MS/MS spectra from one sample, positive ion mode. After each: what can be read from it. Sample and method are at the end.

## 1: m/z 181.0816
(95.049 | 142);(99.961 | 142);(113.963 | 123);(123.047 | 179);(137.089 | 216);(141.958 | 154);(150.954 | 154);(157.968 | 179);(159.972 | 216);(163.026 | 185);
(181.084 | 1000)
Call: Best ion formula, uncertain: C8H14NaO3+. This ion alone may not settle the call. Elutes at 1.0 min.

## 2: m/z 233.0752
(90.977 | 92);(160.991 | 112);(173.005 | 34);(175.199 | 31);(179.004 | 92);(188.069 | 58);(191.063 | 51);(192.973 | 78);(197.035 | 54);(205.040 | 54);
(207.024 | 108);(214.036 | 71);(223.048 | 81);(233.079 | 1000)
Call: Best ion formula, uncertain: C11H14NaO4+. A better scan would help confirm this. Elutes at 1.3 min.

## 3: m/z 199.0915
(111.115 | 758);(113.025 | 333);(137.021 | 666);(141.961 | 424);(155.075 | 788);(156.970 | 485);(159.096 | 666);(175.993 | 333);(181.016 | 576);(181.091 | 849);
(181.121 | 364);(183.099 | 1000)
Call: Best ion formula, uncertain: C8H16NaO4+. This ion alone may not settle the call. Elutes at 1.0 min.

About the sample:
Instrument: maXis
Sample: run type: blank; method: reverse phase C18, positive ESI, Maxis Impact II
Study: Lululemon clothes study
